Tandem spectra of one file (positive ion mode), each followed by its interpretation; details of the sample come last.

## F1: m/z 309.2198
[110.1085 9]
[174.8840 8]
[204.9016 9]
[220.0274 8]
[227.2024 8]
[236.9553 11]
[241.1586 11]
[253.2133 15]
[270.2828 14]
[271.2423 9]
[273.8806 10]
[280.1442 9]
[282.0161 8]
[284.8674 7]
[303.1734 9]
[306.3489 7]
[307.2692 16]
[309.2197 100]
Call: Best ion formula, uncertain: C20H30NaO+. This ion alone may not settle the call. Retention 705 s.

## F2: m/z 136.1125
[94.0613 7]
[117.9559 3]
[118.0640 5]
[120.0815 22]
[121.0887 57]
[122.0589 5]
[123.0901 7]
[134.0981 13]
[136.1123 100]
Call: Ion formula C9H14N+; adduct and structure open. Likely class: Pyridines and derivatives. This scan alone may not settle the call. Estimated probability 0.98. Retention 709 s.
Fragment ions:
- 120.0815 C8H10N+ (loss of CH4)
- 136.1123 C9H14N+ precursor

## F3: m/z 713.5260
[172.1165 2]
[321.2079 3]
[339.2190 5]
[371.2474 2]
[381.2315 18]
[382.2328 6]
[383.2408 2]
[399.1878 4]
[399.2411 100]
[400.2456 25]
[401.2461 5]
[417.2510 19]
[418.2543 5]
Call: Candidate ion formulas, none certain: C39H74N2O7P+ 0.10. Retention 714 s.

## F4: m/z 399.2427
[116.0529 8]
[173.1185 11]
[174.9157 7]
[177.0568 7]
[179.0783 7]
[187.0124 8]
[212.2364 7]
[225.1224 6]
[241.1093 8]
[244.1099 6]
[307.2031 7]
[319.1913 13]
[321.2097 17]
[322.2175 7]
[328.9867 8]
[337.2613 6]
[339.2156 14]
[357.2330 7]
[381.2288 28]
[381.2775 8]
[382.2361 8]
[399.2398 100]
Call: Precursor loses H2O to 381.2288, C2H2O to 357.2330. Candidate ion formulas, none certain: C22H31N4O3+ 0.09. Retention 714 s.

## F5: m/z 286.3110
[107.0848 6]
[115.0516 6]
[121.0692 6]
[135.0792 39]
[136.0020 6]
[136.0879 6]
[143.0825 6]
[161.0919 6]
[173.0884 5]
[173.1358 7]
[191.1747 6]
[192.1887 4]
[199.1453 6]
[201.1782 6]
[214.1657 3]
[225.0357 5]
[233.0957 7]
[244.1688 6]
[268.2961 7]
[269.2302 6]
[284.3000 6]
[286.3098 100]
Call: Best ion formula, uncertain: C18H40NO+. This scan alone may not settle the call. Retention 719 s.

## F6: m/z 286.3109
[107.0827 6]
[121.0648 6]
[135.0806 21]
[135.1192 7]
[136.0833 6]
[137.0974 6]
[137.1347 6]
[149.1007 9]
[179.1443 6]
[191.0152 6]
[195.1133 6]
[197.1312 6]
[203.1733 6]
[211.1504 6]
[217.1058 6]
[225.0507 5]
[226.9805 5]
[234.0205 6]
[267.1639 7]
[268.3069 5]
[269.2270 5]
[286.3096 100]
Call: Best ion formula, uncertain: C18H40NO+. This scan alone may not settle the call. Retention 720 s.

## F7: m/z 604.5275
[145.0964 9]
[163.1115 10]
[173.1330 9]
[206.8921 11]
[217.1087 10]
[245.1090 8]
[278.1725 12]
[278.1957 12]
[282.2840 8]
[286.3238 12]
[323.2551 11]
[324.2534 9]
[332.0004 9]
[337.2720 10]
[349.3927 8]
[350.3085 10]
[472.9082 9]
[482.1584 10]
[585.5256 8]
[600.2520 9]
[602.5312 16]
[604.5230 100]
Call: Best ion formula, uncertain: C36H71NNaO4+. This ion alone may not settle the call. Retention 721 s.

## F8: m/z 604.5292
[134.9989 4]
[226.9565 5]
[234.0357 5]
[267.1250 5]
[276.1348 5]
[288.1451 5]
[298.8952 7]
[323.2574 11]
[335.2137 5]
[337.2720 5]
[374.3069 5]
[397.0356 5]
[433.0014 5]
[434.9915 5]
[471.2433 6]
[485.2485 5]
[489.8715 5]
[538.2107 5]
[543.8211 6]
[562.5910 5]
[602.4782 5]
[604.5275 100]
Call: Best ion formula, uncertain: C36H71NNaO4+. This ion alone may not settle the call. Retention 722 s.

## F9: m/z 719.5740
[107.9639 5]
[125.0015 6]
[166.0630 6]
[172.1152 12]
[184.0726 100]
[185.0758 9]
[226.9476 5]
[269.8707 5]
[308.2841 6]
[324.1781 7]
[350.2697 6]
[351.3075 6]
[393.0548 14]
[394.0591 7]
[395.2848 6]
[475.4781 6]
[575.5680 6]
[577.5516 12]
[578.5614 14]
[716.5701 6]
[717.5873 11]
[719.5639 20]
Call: Best ion formula, uncertain: C39H80N2O7P+. Estimated probability 0.57. Retention 725 s.
Fragment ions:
- 184.0726 C5H15NO4P+
- 350.2697 C21H36NO3+
- 351.3075 C26H39+
- 719.5639 C39H80N2O7P+ precursor

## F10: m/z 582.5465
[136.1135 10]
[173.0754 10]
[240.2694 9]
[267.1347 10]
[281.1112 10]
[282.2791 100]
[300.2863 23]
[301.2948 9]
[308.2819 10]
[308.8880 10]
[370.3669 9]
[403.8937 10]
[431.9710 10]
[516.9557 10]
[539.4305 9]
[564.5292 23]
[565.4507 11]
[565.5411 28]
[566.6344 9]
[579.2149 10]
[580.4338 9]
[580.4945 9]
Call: Probably Cer 36:1;O3, C36H71NO4, as [M+H]+. Estimated probability 0.74. Retention 726 s.
Fragment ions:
- 136.1135 C9H14N+
- 240.2694 C16H34N+
- 282.2791 C18H36NO+
- 300.2863 C18H38NO2+
- 370.3669 C23H48NO2+
- 564.5292 C36H70NO3+ (loss of H2O)

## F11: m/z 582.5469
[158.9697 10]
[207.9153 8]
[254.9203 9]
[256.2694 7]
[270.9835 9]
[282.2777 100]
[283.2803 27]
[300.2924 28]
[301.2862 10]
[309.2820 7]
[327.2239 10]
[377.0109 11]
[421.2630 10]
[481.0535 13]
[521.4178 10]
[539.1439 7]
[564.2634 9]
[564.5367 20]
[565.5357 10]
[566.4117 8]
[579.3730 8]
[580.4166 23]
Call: Probably Cer 36:1;O3, C36H71NO4, as [M+H]+. Estimated probability 0.74. Retention 737 s.
Fragment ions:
- 282.2777 C18H36NO+
- 300.2924 C18H38NO2+
- 301.2862 C22H37+
- 564.5367 C36H70NO3+ (loss of H2O)

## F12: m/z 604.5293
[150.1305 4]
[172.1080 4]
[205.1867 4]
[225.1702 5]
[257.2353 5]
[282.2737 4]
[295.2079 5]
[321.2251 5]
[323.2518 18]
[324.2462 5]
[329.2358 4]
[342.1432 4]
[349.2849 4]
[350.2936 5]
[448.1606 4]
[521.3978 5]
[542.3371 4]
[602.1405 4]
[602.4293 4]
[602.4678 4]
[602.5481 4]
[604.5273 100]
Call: Best ion formula, uncertain: C36H71NNaO4+. This ion alone may not settle the call. Retention 741 s.

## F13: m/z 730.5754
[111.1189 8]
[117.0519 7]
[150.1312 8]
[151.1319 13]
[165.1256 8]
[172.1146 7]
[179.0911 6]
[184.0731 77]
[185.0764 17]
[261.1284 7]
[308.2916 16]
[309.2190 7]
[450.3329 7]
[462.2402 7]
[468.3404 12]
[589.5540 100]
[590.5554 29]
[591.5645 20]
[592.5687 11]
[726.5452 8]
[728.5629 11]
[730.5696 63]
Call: Best ion formula, uncertain: C41H81NO7P+. Estimated probability 0.77. Retention 742 s.
Fragment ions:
- 165.1256 C11H17O+
- 261.1284 C19H17O+
- 308.2916 C20H38NO+
- 450.3329 C23H49NO5P+
- 468.3404 C23H51NO6P+
- 589.5540 C39H73O3+
- 592.5687 C38H74NO3+

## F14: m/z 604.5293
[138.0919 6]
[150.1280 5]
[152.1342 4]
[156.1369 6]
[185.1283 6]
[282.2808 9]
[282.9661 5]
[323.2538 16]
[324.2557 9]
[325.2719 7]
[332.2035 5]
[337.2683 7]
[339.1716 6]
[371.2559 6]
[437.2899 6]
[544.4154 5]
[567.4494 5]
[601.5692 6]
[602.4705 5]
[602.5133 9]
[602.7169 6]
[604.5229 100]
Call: Ion formula C36H71NNaO4+; adduct and structure open. This ion alone may not settle the call. Retention 743 s.

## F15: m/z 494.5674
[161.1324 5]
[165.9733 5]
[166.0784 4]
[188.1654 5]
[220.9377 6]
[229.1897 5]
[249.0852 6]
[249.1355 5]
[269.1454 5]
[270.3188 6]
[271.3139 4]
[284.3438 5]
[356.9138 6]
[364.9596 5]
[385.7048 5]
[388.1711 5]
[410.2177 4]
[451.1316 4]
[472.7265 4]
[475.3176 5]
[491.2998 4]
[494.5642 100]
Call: Best ion formula, uncertain: C34H72N+. This scan alone may not settle the call. Retention 745 s.

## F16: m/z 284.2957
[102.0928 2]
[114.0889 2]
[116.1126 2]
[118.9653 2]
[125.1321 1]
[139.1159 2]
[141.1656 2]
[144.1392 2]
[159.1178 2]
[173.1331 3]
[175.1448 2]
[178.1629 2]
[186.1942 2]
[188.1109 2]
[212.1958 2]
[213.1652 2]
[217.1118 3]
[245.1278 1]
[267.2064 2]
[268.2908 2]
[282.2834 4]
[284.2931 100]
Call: Best ion formula, uncertain: C18H38NO+. This scan alone may not settle the call. Retention 748 s.

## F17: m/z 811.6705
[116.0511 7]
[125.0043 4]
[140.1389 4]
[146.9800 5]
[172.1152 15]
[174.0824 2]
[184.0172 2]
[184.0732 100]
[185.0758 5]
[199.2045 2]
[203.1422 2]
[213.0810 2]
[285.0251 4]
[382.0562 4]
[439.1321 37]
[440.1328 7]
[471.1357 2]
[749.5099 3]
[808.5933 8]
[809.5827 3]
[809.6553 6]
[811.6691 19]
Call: Likely formula C47H91N2O6P ([M+H]+, ion C47H92N2O6P+). Likely class: Sphingolipids. Estimated probability 0.89. Retention 748 s.
Fragment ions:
- 116.0511 C8H6N+
- 811.6691 C47H92N2O6P+ precursor

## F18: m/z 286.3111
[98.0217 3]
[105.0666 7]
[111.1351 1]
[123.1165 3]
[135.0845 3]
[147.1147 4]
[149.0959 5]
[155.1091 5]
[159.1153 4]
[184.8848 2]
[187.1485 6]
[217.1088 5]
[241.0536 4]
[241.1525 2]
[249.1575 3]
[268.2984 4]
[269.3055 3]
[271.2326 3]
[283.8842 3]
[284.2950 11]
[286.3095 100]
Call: Best ion formula, uncertain: C18H40NO+. This scan alone may not settle the call. Retention 751 s.

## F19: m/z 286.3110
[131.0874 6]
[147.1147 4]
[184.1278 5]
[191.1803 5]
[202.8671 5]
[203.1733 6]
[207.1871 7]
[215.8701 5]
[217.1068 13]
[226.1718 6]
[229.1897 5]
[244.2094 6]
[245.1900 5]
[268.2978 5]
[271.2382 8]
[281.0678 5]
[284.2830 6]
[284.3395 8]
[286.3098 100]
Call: Best ion formula, uncertain: C18H40NO+. This scan alone may not settle the call. Retention 753 s.

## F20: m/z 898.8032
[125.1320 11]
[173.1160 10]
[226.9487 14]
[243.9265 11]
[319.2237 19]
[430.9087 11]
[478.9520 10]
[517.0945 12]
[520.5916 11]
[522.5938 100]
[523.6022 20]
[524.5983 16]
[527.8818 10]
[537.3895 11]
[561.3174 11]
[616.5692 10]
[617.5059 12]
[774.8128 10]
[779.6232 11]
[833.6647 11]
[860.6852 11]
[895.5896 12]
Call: Small ions: 125.1320 C9H17+. Retention 756 s.

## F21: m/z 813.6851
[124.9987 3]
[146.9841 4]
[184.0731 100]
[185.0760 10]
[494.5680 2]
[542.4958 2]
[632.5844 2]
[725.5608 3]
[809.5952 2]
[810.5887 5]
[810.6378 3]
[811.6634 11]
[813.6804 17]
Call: Likely formula C47H93N2O6P ([M+H]+, ion C47H94N2O6P+). Likely class: Sphingolipids. Estimated probability 0.97. Retention 761 s.
Fragment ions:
- 146.9841 C4H4O4P+
- 813.6804 C47H94N2O6P+ precursor

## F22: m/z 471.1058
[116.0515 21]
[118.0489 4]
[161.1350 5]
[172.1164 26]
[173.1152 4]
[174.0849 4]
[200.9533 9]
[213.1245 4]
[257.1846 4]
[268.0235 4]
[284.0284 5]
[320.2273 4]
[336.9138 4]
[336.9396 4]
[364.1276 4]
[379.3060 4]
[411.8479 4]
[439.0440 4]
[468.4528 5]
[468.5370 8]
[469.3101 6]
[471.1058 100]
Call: Precursor loses C8H13NO5 to 268.0235. Small ions: 174.0849 C6H12N3O3+, 118.0489 C4H8NO3+. Retention 772 s.

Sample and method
Source given for the study: mixed oral bacterial isolates
Mass spectrometer: maXis
Material: biofilm extract
Project: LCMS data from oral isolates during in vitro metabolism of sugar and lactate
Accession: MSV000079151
